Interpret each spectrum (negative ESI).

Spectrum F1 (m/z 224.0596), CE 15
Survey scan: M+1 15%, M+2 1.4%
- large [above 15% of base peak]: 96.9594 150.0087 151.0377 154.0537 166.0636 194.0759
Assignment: Reads as multiply charged ion. This ion alone may not settle the call. Estimated probability 0.90. Retention time: 7.5 min.

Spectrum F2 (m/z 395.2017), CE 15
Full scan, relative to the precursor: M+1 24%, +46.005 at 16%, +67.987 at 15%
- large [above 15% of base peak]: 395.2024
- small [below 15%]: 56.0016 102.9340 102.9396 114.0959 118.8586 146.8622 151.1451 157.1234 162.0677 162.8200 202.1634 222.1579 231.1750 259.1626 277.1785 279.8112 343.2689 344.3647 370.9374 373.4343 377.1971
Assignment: Unassigned. Retention time: 7.5 min.

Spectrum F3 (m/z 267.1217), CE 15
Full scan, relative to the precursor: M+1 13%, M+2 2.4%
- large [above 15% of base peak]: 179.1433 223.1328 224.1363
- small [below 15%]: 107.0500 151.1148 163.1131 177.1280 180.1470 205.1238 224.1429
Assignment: Likely formula C14H20O5 ([M-H]-, ion C14H19O5-). This scan alone may not settle the call. Estimated probability 0.83. Retention time: 7.7 min.
Ranked candidates for C14H20O5 [M-H]-: 0.31 CCCCCc1oc(CCC(=O)O)c(C(=O)O)c1C; 0.03 2-(1-carboxyethyl)-4-methyl-5-pentylfuran-3-carboxylic acid, CCCCCc1oc(C(C)C(=O)O)c(C(=O)O)c1C; 0.66 something else
Annotated peaks: 107.0500 = C7H7O-; 163.1131 = C11H15O-; 177.1280 = C12H17O-; 179.1433 = C12H19O-; 223.1328 = C13H19O3-

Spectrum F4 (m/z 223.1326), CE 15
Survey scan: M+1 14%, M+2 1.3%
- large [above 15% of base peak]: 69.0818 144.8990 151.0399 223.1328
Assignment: Best ion formula, uncertain: C13H19O3-. This scan alone may not settle the call. Retention time: 7.8 min.

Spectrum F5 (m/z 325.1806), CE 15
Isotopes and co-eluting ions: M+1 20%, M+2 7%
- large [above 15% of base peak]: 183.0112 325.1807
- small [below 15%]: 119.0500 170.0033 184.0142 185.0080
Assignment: Likely iron adduct ion: FeC12H33N2O4-. Estimated probability 0.54. Retention time: 7.8 min.

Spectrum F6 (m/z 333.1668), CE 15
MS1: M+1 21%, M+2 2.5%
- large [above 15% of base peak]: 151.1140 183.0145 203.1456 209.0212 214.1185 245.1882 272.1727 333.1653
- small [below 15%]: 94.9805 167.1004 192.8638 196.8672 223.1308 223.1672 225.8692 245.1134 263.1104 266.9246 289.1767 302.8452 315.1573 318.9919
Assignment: Losses from the precursor: H2O to 315.1573, CO2 to 289.1767. Ranked ion formulas (unconfirmed): C14H25N2O7-, score 0.47. Retention time: 7.8 min.

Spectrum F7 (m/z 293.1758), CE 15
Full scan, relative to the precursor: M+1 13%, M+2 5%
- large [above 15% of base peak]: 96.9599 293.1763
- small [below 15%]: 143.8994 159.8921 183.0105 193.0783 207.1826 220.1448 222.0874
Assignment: Ion formula C17H25O4-; adduct and structure open. This scan alone may not settle the call. Retention time: 7.8 min.

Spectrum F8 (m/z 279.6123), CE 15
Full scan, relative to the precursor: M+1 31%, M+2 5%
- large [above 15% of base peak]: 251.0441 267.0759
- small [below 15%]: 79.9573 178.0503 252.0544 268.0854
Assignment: Reads as multiply charged ion. This ion alone may not settle the call. Estimated probability 0.90. Retention time: 7.8 min.

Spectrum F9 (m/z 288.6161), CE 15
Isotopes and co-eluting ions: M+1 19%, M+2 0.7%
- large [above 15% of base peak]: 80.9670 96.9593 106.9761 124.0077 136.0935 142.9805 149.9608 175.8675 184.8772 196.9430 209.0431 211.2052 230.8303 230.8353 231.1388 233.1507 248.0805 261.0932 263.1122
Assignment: Reads as multiply charged ion. This ion alone may not settle the call. Estimated probability 0.90. Retention time: 8.0 min.

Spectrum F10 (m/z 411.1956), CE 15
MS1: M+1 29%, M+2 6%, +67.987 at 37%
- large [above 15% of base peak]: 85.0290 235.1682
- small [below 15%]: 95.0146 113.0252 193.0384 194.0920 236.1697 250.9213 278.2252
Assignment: Ranked ion formulas (unconfirmed): C20H31N2O5S-, score 0.19. Retention time: 8.0 min.

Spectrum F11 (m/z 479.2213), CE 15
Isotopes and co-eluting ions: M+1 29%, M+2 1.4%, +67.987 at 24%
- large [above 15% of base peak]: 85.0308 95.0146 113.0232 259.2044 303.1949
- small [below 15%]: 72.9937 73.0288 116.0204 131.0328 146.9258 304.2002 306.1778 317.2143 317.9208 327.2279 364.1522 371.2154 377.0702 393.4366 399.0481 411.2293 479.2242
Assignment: Unassigned. Retention time: 8.1 min.

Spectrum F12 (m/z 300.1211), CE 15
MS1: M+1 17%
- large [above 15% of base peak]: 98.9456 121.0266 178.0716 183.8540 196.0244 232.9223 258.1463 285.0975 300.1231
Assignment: Best ion formula, uncertain: C17H18NO4-. This scan alone may not settle the call. Much of the strong signal is not assigned to this ion. Retention time: 8.2 min.

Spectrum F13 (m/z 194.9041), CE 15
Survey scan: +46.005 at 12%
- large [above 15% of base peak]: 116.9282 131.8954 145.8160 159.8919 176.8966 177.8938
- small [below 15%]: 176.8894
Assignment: Reads as inorganic or metal-containing ion. Estimated probability 0.80. Retention time: 8.2 min.

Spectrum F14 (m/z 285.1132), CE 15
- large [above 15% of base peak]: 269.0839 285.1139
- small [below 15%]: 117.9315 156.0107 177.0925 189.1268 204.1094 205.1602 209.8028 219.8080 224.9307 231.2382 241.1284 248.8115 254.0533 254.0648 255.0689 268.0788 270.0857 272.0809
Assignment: Likely formula C17H18O4 ([M-H]-, ion C17H17O4-). Estimated probability 0.80. Retention time: 8.3 min.
Ranked candidates for C17H18O4 [M-H]-: 0.13 7,3'-Dihydroxy-4'-methoxy-8-methylflavan, COc1ccc(C2CCc3ccc(O)c(C)c3O2)cc1O; 0.06 2-[(E)-2-(3,5-dimethoxyphenyl)ethenyl]-5-methoxyphenol, COc1cc(C=Cc2ccc(OC)cc2O)cc(OC)c1; 0.05 3-[2-(3,4-dimethoxyphenyl)ethenyl]-5-methoxyphenol, COc1cc(O)cc(C=Cc2ccc(OC)c(OC)c2)c1; 0.03 3-[(Z)-2-(3,5-dimethoxyphenyl)ethenyl]-5-methoxyphenol, COc1cc(O)cc(C=Cc2cc(OC)cc(OC)c2)c1 (in silico); 0.73 something else
Annotated peaks: 177.0925 = C11H13O2-; 269.0839 = C16H13O4-; 285.1139 = C17H17O4- (precursor)

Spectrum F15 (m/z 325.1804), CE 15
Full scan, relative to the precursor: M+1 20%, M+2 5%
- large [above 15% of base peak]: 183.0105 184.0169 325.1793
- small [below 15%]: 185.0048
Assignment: Likely iron adduct ion: FeC12H33N2O4-. Estimated probability 0.54. Retention time: 8.4 min.

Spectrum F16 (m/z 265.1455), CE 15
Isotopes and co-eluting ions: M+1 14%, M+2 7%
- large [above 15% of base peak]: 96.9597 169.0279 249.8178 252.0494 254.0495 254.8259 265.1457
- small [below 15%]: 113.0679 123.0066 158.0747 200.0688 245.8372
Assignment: Best ion formula, uncertain: C12H25O4S-. This scan alone may not settle the call. Retention time: 8.8 min.

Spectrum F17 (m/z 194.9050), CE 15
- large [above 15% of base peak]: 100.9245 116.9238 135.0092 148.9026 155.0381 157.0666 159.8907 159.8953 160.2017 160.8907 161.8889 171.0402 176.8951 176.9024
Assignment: Reads as inorganic or metal-containing ion. This scan alone may not settle the call. Estimated probability 0.78. The spectrum may be mixed. Retention time: 8.9 min.

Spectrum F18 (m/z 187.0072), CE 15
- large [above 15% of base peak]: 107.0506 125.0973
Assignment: Likely formula C7H8O4S ([M-H]-, ion C7H7O4S-). Estimated probability 0.96. The spectrum may be mixed. Retention time: 9.0 min.
Ranked candidates for C7H8O4S [M-H]-: 0.08 p-Cresol sulfate, Cc1ccc(OS(=O)(=O)O)cc1; 0.08 o-cresol sulfate, Cc1ccccc1OS(=O)(=O)O; 0.04 (2,5-dihydroxyphenyl)methanesulfinic acid, O=S(O)Cc1cc(O)ccc1O; 0.80 something else
Annotated peaks: 107.0506 = C7H7O-

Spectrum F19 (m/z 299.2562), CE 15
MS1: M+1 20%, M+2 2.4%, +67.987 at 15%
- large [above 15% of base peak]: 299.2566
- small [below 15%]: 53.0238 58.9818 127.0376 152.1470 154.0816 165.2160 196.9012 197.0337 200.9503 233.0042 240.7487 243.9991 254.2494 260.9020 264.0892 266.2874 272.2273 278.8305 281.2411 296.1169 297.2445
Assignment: Ion formula C18H35O3-; adduct and structure open. This scan alone may not settle the call. Retention time: 9.1 min.

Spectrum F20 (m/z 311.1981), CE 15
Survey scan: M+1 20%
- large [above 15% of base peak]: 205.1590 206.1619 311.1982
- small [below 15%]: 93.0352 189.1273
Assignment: Ranked ion formulas (unconfirmed): C14H32O5P-, score 0.12. Retention time: 9.3 min.

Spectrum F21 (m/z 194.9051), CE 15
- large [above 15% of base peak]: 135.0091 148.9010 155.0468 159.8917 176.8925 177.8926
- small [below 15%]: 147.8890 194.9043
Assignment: Reads as inorganic or metal-containing ion. This scan alone may not settle the call. Estimated probability 0.78. The spectrum may be mixed. Retention time: 9.3 min.

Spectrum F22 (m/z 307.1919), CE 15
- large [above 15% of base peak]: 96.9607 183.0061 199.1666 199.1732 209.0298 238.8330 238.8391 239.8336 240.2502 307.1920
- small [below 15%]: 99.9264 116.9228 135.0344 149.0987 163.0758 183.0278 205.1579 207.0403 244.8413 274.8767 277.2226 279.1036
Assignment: Best ion formula, uncertain: C18H27O4-. This scan alone may not settle the call. Much of the strong signal is not assigned to this ion. The spectrum may be mixed. Retention time: 9.6 min.

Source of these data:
Instrument: Waters SYNAPT G2-S
